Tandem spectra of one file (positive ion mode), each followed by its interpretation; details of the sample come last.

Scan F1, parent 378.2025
- 116.071=0.05 "C5H10NO2+"
- 132.066=0.16 "C5H10NO3+"
- 136.076=0.33 "C8H10NO+"
- 147.044=0.05 "C9H7O2+"
- 215.139=1.00 "C10H19N2O3+"
- 233.129=0.16 "C13H17N2O2+"
- 261.124=0.13 "C14H17N2O3+"
- 378.201=0.15 "C19H28N3O5+ (precursor)"
Which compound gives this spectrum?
Likely Tyr-Pro-Val, CC(C)C(NC(=O)C1CCCN1C(=O)C(N)Cc1ccc(O)cc1)C(=O)O or a close isomer (C19H27N3O5, [M+H]+). Retention time: 132 s.
Chance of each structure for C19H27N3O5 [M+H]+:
- 72% Tyr-Pro-Val, CC(C)C(NC(=O)C1CCCN1C(=O)C(N)Cc1ccc(O)cc1)C(=O)O
- 28% something else

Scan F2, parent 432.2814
- 87.044=0.05 "C4H7O2+"
- 89.060=1.00 "C4H9O2+ from *CCOCCO"
- 133.086=0.76 "C6H13O3+ from *CCOCCOCCO"
- 177.112=0.23 "C8H17O4+ from *CCOCCOCCOCCO"
- 415.254=0.25 "C18H39O10+ loss of NH3"
Which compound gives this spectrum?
[M+NH4]+ of C18H38O10, probably Nonaethylene glycol, OCCOCCOCCOCCOCCOCCOCCOCCOCCO. Class: Organooxygen compounds. Retention time: 128 s.
Chance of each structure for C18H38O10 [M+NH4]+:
- 88% Nonaethylene glycol, OCCOCCOCCOCCOCCOCCOCCOCCOCCO
- 12% something else

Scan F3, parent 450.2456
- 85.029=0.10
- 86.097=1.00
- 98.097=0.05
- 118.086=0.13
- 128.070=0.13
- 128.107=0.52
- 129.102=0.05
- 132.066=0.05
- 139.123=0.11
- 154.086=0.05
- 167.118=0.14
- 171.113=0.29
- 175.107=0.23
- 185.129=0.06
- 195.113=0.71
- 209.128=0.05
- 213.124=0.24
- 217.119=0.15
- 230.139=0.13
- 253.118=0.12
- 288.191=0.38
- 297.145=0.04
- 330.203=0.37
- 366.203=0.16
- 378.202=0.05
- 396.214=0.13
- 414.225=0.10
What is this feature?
Formula candidates: C19H36N3O9+, score 0.11. Neutral losses: 2 H2O to 414.225, 3 H2O to 396.214, C6H10O5 to 288.191. Low-mass fragments fit 139.123 C8H15N2+, 118.086 C5H12NO2+, 86.097 C5H12N+, 85.029 C4H5O2+. Retention time: 128 s.

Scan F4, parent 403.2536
- 86.060=0.04 "C4H8NO+"
- 86.097=0.71 "C5H12N+"
- 100.076=0.23 "C5H10NO+"
- 100.112=0.05 "C6H14N+"
- 101.071=0.06 "C4H9N2O+"
- 103.039=0.12 "C4H7O3+"
- 110.060=0.05 "C6H8NO+"
- 111.045=0.05 "C6H7O2+"
- 114.055=0.31 "C5H8NO2+"
- 126.056=0.07 "C6H8NO2+"
- 128.071=0.07 "C6H10NO2+"
- 132.102=0.13 "C6H14NO2+"
- 145.097=0.33 "C6H13N2O2+"
- 154.087=0.06 "C8H12NO2+"
- 155.081=0.27 "C7H11N2O2+"
- 157.134=0.04 "C8H17N2O+"
- 171.113=0.05 "C8H15N2O2+"
- 173.092=0.49 "C7H13N2O3+"
- 173.129=0.15 "C8H17N2O2+"
- 185.165=0.04 "C10H21N2O+"
- 187.144=0.38 "C9H19N2O2+"
- 196.133=1.00 "C11H18NO2+"
- 201.124=0.07 "C9H17N2O3+"
- 203.138=0.07 "C9H19N2O3+"
- 210.150=0.28 "C12H20NO2+"
- 213.160=0.07 "C11H21N2O2+"
- 214.144=0.06 "C11H20NO3+"
- 215.140=0.17 "C10H19N2O3+"
- 231.170=0.94 "C11H23N2O3+"
- 254.150=0.61 "C12H20N3O3+"
- 272.160=0.16 "C12H22N3O4+"
- 323.197=0.71 "C17H27N2O4+ loss of CH8N2O2"
- 340.224=0.35 "C17H30N3O4+ loss of CH5NO2"
- 341.208=0.30 "C17H29N2O5+ loss of CH6N2O"
- 358.234=0.91 "C17H32N3O5+ loss of CH3NO"
Annotation?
Best ion formula, uncertain: C18H35N4O6+. This scan alone may not settle the call. Retention time: 120 s.

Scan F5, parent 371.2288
- 86.097=0.04
- 87.044=0.05 "C4H7O2+"
- 89.060=1.00 "C4H9O2+"
- 126.092=0.05
- 133.086=0.60 "C6H13O3+"
- 177.112=0.15 "C8H17O4+"
- 226.144=0.10
- 227.148=0.19
- 244.174=0.05
- 354.211=0.19
- 371.233=0.11
What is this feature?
Best ion formula, uncertain: C16H35O9+. Another ion of the same compound would help confirm this. Retention time: 120 s.

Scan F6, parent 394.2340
- 86.097=0.82 "C5H12N+"
- 96.045=0.05 "C5H6NO+"
- 105.070=0.05 "C8H9+"
- 114.055=0.06 "C5H8NO2+"
- 120.081=0.23 "C8H10N+"
- 121.084=0.06
- 127.075=0.05 "C7H11O2+"
- 128.107=0.05 "C7H14NO+"
- 132.066=0.89 "C5H10NO3+"
- 136.076=0.08 "C8H10NO+"
- 137.060=0.09 "C8H9O2+"
- 150.076=0.06 "C5H12NO4+"
- 165.055=0.06 "C9H9O3+"
- 166.087=0.09 "C9H12NO2+"
- 182.081=0.15 "C9H12NO3+"
- 183.113=0.08 "C9H15N2O2+"
- 185.165=1.00 "C10H21N2O+"
- 201.123=0.10 "C9H17N2O3+"
- 213.160=0.41 "C11H21N2O2+"
- 227.107=0.05
- 245.118=0.07 "C15H17O3+"
- 295.164=0.06 "C15H23N2O4+ loss of C5H9NO"
- 394.232=0.90 "C20H32N3O5+ (precursor)"
Annotation?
[M+H]+ of C20H31N3O5; a weak lead is Leu-Val-Tyr, CC(C)CC(N)C(=O)NC(C(=O)NC(Cc1ccc(O)cc1)C(=O)O)C(C)C or something close to it. Class: Polypeptides. Retention time: 125 s.

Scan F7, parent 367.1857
- 114.055=0.07 "C5H8NO2+"
- 191.085=0.25 "C15H11+"
- 192.088=0.23
- 203.118=0.28 "C12H15N2O+"
- 221.129=0.12 "C12H17N2O2+"
- 235.144=1.00 "C13H19N2O2+"
- 304.140=0.15
- 367.186=0.35 "C18H27N2O6+ (precursor)"
Annotation?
Best ion formula, uncertain: C18H27N2O6+. This scan alone may not settle the call. Retention time: 122 s.
Chance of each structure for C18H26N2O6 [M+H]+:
- 19% CCCCCCC#Cc1c(C)n(C2OC(CO)C(O)C2O)c(=O)[nH]c1=O
- 81% something else

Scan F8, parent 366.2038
- 101.071=0.13 "C4H9N2O+"
- 120.081=0.04 "C8H10N+"
- 128.107=0.07 "C7H14NO+"
- 129.102=0.04 "C6H13N2O+"
- 166.087=0.06 "C9H12NO2+"
- 173.129=1.00 "C8H17N2O2+"
- 191.085=0.05 "C15H11+"
- 201.124=0.25 "C9H17N2O3+"
Best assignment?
[M+H]+ of C18H27N3O5; a weak lead is Thr-Val-Phe, CC(C)C(NC(=O)C(N)C(C)O)C(=O)NC(Cc1ccccc1)C(=O)O or something close to it. Class: Polypeptides. Retention time: 124 s.
Chance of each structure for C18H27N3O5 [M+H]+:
- 52% Thr-Val-Phe, CC(C)C(NC(=O)C(N)C(C)O)C(=O)NC(Cc1ccccc1)C(=O)O
- 48% something else

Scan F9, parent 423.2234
- 116.071=0.20 "C5H10NO2+"
- 183.113=0.06 "C9H15N2O2+"
- 207.114=0.07 "C11H15N2O2+"
- 213.124=1.00 "C10H17N2O3+"
Annotation?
Ion C20H31N4O6+, likely [M+H]+ of C20H30N4O6; structure open. Class: Polypeptides. This scan alone may not settle the call. Retention time: 137 s.

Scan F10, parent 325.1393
- 81.034=0.12 "C5H5O+"
- 99.044=0.07 "C5H7O2+"
- 175.087=0.06 "C10H11N2O+"
- 191.082=1.00 "C10H11N2O2+ from *n1c(=O)c(=O)[nH]c2cc(C)c(C)cc21"
- 307.129=0.39 "C15H19N2O5+ loss of H2O"
- 325.139=0.27 "C15H21N2O6+ (precursor)"
Which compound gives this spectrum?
[M+H]+ of C15H20N2O6, probably Quinoxalinedione + 2Methyl +, Cc1cc2[nH]c(=O)c(=O)n(CC(O)C(O)C(O)CO)c2cc1C. Class: Diazanaphthalenes. Retention time: 123 s.
Chance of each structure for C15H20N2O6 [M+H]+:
- 84% Quinoxalinedione + 2Methyl +, Cc1cc2[nH]c(=O)c(=O)n(CC(O)C(O)C(O)CO)c2cc1C
- 16% something else

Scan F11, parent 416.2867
- 87.044=0.06 "C4H7O2+"
- 89.060=1.00 "C4H9O2+"
- 103.039=0.09 "C4H7O3+"
- 126.092=0.05
- 133.086=0.80 "C6H13O3+"
- 177.112=0.35 "C8H17O4+"
- 226.144=0.11 "C12H20NO3+"
- 227.148=0.15
- 243.170=0.05
- 283.175=0.07 "C12H27O7+"
- 327.142=0.16
- 327.202=0.07 "C14H31O8+ loss of C4H11NO"
- 354.211=0.18 "C15H32NO8+ loss of C3H10O"
- 371.229=0.87 "C16H35O9+ loss of C2H7N"
- 416.287=0.20 "C18H42NO9+ (precursor)"
Identity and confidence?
Ion C18H42NO9+, likely [M+NH4]+ of C18H38O9; structure open. Class: Organooxygen compounds. Retention time: 120 s.
Chance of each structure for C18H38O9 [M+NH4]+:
- 41% 3,6,9,12,15,18,21,24-octaoxahexacosan-1-ol, CCOCCOCCOCCOCCOCCOCCOCCOCCO
- 59% something else

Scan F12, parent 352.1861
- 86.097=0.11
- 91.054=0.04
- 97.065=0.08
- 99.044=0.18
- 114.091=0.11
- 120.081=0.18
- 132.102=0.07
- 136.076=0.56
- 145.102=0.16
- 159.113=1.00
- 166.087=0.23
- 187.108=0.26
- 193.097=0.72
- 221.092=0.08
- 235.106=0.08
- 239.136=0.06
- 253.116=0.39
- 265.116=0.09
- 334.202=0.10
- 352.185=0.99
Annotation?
Low-mass fragments fit 145.102 C11H13+, 132.102 C6H14NO2+, 120.081 C8H10N+, 99.044 C5H7O2+, 86.097 C5H12N+. Retention time: 126 s.

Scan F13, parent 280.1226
- 86.097=0.04 "C5H12N+"
- 120.081=0.04 "C8H10N+"
- 121.084=0.04
- 196.065=0.73 "C7H10N5S+ loss of C5H8O"
- 262.112=0.12 "C12H16N5S+ loss of H2O"
- 280.122=1.00 "C12H18N5OS+ (precursor)"
Annotation?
Ion C12H18N5OS+, likely [M+H]+ of C12H17N5OS; structure open. Retention time: 137 s.
Chance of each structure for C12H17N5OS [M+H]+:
- 41% CSc1nc(NCC=C(C)CO)c2c(ncn2C)n1
- 6% CSc1nc(N(C)CC=C(C)CO)c2[nH]cnc2n1 (in silico)
- 53% something else

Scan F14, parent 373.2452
- 83.061=0.16 "C4H7N2+"
- 84.045=0.15 "C4H6NO+"
- 86.097=1.00 "C5H12N+"
- 101.071=0.08 "C4H9N2O+"
- 129.066=0.13 "C5H9N2O2+"
- 132.102=0.67 "C6H14NO2+"
- 141.066=0.08 "C6H9N2O2+"
- 143.118=0.04 "C7H15N2O+"
- 157.134=0.10 "C8H17N2O+"
- 169.134=0.05 "C9H17N2O+"
- 185.129=0.12 "C9H17N2O2+"
- 189.123=0.11 "C8H17N2O3+"
- 196.145=0.65 "C10H18N3O+"
- 197.129=0.50 "C10H17N2O2+"
- 214.155=0.27 "C10H20N3O2+"
- 224.140=0.24 "C11H18N3O2+"
- 225.124=0.08 "C11H17N2O3+"
- 242.150=0.17 "C11H20N3O3+"
- 355.234=0.35 "C17H31N4O4+ loss of H2O"
Which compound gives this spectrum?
[M+H]+ of C17H32N4O5; a weak lead is Gln-Leu-Ile, CCC(C)C(NC(=O)C(CC(C)C)NC(=O)C(N)CCC(N)=O)C(=O)O or something close to it. Retention time: 134 s.

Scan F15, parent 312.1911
- 83.060=0.06 "C4H7N2+"
- 86.097=0.05 "C5H12N+"
- 98.097=0.07 "C6H12N+"
- 116.071=0.21 "C5H10NO2+"
- 122.097=0.15 "C8H12N+"
- 133.086=0.04
- 139.123=1.00 "C8H15N2+"
- 141.139=0.07 "C8H17N2+"
- 153.102=0.05 "C8H13N2O+"
- 167.118=0.59 "C9H15N2O+"
- 169.134=0.14 "C9H17N2O+"
- 181.097=0.06 "C9H13N2O2+"
- 195.113=0.79 "C10H15N2O2+"
- 197.129=0.04 "C10H17N2O2+"
- 199.108=0.09 "C9H15N2O3+"
- 267.180=0.05
Best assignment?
Best ion formula, uncertain: C15H26N3O4+. Another ion of the same compound would help confirm this. Retention time: 121 s.

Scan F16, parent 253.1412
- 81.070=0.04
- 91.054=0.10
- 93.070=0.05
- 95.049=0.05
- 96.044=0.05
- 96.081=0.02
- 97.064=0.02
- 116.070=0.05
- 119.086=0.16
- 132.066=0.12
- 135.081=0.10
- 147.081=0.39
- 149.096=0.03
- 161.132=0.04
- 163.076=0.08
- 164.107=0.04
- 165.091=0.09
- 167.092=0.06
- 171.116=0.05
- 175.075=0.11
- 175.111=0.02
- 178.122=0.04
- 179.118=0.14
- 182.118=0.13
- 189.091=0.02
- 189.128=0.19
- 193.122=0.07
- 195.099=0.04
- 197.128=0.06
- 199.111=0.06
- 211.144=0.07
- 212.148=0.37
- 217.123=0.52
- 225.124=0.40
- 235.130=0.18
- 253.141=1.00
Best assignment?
Best ion formula, uncertain: C12H22NaO4+. This scan alone may not settle the call. Retention time: 129 s.

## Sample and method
Species: Amycolatopsis
Instrument: Q-Exactive
Preparation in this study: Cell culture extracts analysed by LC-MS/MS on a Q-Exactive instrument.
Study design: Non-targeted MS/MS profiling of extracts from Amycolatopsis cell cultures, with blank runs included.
Material: cell culture extract
Method: Q-Exactive LC-MS/MS
Title: Amycolatopsis Extracts
